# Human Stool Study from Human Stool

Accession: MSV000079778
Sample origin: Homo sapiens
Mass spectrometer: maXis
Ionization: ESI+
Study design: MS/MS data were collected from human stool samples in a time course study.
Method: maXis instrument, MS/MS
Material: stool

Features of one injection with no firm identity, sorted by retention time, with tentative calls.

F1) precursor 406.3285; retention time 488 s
104.107 59 C5H14NO+
105.069 35
109.101 32
113.059 999 C6H9O2+
114.062 70
121.101 41 C9H13+
131.083 34
135.117 31
141.053 44 C7H9O3+
142.059 49
143.069 37
145.098 46
147.116 52 C11H15+
173.130 38
177.085 31
199.149 33
309.263 36
325.251 36
347.257 257 C22H35O3+
348.255 91
355.257 49
406.325 131 precursor
Annotation?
Best ion formula, uncertain: C25H44NO3+.

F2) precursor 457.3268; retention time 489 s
95.087 162
119.084 179 C9H11+
121.100 240 C9H13+
133.098 159
145.099 321
149.092 219
149.135 193
159.115 230 C12H15+
161.134 140
165.093 230
173.133 236 C13H17+
175.146 329 C13H19+
177.162 999 C13H21+
178.169 146
187.147 162 C14H19+
189.161 271 C14H21+
201.163 380 C15H21+
203.172 205
229.194 147 C17H25+
259.162 137
455.313 181
457.324 172 precursor
Identity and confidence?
Likely formula C29H44O4 ([M+H]+, ion C29H45O4+). A better scan would help confirm this.
Ranked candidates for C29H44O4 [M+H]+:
- 15% 30-Norhederagenin, C=C1CCC2(C(=O)O)CCC3(C)C(=CCC4C5(C)CCC(O)C(C)(CO)C5CCC43C)C2C1
- 3% CC1CCCC2(C(=O)O)CCC3(C)C(=CCC4C5(C)CC(O)C(=O)C(C)(C)C5CCC43C)C12
- 82% not listed

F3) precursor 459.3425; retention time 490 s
95.085 168 C7H11+
107.084 156 C8H11+
111.084 160
119.085 238 C9H11+
121.101 270 C9H13+
133.101 211 C10H13+
135.116 204 C10H15+
145.099 193 C11H13+
147.115 261 C11H15+
149.094 206
153.091 148
163.146 203 C12H19+
165.090 452 C10H13O2+
173.129 146
175.147 275 C13H19+
177.162 999 C13H21+
187.146 167 C14H19+
189.160 372
201.161 258
203.177 145 C15H23+
377.318 203 C28H41+
457.335 250
What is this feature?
Likely formula C29H46O4 ([M+H]+, ion C29H47O4+).
Ranked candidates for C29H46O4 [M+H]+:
- 5% CC1CCC2(C(=O)O)CCC3(C)C(=CCC4C5(C)CC(O)C(O)C(C)(C)C5CCC43C)C2C1
- 4% Platanic acid, CC(=O)C1CCC2(C(=O)O)CCC3(C)C(CCC4C5(C)CCC(O)C(C)(C)C5CCC43C)C12
- 3% CC(C)C1CCC2(C)C(CC=C3C4C(C)C(C)CCC4(C(=O)O)CCC32C)C1(C)CC(=O)O
- 3% Gypsogenin, CC1(C)CCC2(C(=O)O)CCC3(C)C(=CCC4C5(C)CCC(O)C(C)(O)C5CCC43C)C2C1
- 85% not listed

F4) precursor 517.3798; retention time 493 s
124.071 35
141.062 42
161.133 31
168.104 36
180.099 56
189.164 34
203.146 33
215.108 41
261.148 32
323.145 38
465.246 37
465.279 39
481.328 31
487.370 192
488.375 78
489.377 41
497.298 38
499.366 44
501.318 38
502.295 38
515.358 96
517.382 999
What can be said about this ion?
Precursor loses CH2O to 487.370. Formula: undetermined. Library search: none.

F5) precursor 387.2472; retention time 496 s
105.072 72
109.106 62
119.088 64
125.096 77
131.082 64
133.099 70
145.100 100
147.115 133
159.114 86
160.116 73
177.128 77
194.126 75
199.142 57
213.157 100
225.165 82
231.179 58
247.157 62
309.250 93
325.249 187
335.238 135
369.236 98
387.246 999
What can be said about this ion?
Best ion formula, uncertain: C22H36NaO4+.

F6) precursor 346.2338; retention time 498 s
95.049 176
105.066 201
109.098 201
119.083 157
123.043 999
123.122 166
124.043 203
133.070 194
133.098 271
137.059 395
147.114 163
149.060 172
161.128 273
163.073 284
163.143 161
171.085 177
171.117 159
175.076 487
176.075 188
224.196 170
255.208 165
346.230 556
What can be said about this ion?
Fragments with one fitting formula: 95.049 C6H7O+. Formula: undetermined. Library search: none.

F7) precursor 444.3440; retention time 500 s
105.070 24
123.075 29
124.111 273 C8H14N+
125.117 56
142.121 808 C8H16NO+
143.124 51
147.117 34 C11H15+
149.093 57
151.073 40 C9H11O2+
168.103 27
180.101 60 C10H14NO2+
185.127 26
187.110 22
188.146 29
191.103 24
238.139 123
239.149 147 C13H21NO3+•
251.181 27
253.183 26
303.166 24
345.179 23
444.344 999 precursor
What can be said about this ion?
Best ion formula, uncertain: C28H46NO3+.

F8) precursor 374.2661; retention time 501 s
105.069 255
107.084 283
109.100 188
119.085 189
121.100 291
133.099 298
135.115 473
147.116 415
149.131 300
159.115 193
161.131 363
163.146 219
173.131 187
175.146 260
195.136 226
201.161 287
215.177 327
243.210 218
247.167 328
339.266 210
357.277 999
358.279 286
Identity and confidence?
Fragments with one fitting formula: 173.131 C13H17+, 159.115 C12H15+, 149.131 C11H17+, 147.116 C11H15+, 121.100 C9H13+, 119.085 C9H11+, 109.100 C8H13+, 107.084 C8H11+, 105.069 C8H9+. Formula: undetermined. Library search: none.

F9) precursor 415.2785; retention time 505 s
107.082 77
119.084 333
121.098 106
133.099 130 C10H13+
135.116 107 C10H15+
145.100 75 C11H13+
147.113 134
149.130 142 C11H17+
161.129 148
195.131 120
201.162 117 C15H21+
213.161 73
215.179 140 C16H23+
221.151 110
229.192 87
235.168 76 C15H23O2+
247.168 79 C16H23O2+
261.181 81 C15H26NaO2+
357.277 376 C24H37O2+
358.276 112
413.262 539
415.279 999 precursor
Identity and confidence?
Composition C24H40NaO4+; not identified further. Class: Steroids and steroid derivatives.

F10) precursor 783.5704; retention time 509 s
149.131 23
181.123 23
189.161 22
195.136 36
207.135 22
215.179 36
221.151 25
229.192 22
243.207 28
247.167 33
321.255 31
337.249 67 C24H33O+
339.264 95 C24H35O+
340.270 27
355.261 223 C24H35O2+
356.264 68
357.276 999 C24H37O2+
358.279 233
359.283 27
373.272 114 C24H37O3+
374.274 40
375.284 43
What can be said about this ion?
Tentatively CC(CCC(=O)O)C1CCC2C3C(O)CC4CC(OC(=O)CCC(C)C5CCC6C7C(O)CC8CC(O)CCC8(C)C7CC(O)C56C)CCC4(C)C3CCC12C or a related isomer (C48H78O8, [M+H]+).
Ranked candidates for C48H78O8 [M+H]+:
- 38% CC(CCC(=O)O)C1CCC2C3C(O)CC4CC(OC(=O)CCC(C)C5CCC6C7C(O)CC8CC(O)CCC8(C)C7CC(O)C56C)CCC4(C)C3CCC12C
- 10% CC(CCC(=O)OC1CCC2(C)C(C1)CC(O)C1C2CC(O)C2(C)C(C(C)CCC(=O)O)CCC12)C1CCC2C3CCC4CC(O)CCC4(C)C3CC(O)C12C
- 7% CC(CCC(=O)OC1CCC2(C)C(C1)CC(O)C1C2CC(O)C2(C)C(C(C)CCC(=O)O)CCC12)C1CCC2C3C(O)CC4CC(O)CCC4(C)C3CCC12C
- 45% not listed

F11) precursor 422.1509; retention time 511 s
168.101 57
180.102 76
201.079 94
242.106 90 C14H13FN3+
243.111 43
254.107 58 C15H13FN3+
256.120 111
257.127 84
270.137 999 C16H17FN3+
271.140 323
272.143 52
282.138 72 C17H17FN3+
284.153 298 C17H19FN3+
285.157 58
300.115 45
328.138 61
329.152 51
342.156 122
343.169 47
344.171 133
345.175 51
422.150 538 precursor
Which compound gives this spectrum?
Tentatively CC(C)c1nc(N(C)S(C)(=O)=O)nc(-c2ccc(F)cc2)c1C=CC1OCCO1 or a related isomer (C20H24FN3O4S, [M+H]+).

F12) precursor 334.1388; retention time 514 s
107.081 107
109.098 120
135.116 97 C10H15+
137.059 999 C8H9O2+
141.126 113 C9H17O+
143.089 107
145.028 101 C9H5O2+
145.057 113
147.119 144
175.151 116
178.095 109
183.109 170
185.048 101
208.103 104
217.090 104
225.153 103
251.068 104
255.052 110
276.163 133
284.291 116
331.149 101
334.141 289 precursor
Annotation?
[M+Na]+ of C19H21NO3; best candidate, uncertain: Piperettine, O=C(C=CC=CC=Cc1ccc2c(c1)OCO2)N1CCCCC1. This ion alone may not settle the call.

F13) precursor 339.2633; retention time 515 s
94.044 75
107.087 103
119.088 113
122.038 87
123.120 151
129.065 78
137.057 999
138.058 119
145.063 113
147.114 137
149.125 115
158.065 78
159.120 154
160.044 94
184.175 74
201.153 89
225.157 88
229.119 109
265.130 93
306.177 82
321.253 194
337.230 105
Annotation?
Best ion formula, uncertain: C19H35N2O3+. Some main peaks are unassigned, so the spectrum may be mixed.

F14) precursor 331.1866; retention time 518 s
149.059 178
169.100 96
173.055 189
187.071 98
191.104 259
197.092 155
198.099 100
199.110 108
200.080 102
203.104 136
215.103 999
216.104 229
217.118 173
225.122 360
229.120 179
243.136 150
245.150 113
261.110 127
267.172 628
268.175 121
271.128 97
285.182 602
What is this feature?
Composition C20H27O4+; not identified further. Some main peaks are unassigned, so the spectrum may be mixed.

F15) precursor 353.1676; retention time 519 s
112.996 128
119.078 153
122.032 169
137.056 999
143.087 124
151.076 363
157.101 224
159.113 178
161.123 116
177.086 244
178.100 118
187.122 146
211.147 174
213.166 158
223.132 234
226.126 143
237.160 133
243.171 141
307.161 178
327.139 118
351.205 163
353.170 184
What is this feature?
Precursor loses CH2O2 to 307.161. Fragments with one fitting formula: 157.101 C12H13+. Formula: undetermined. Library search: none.
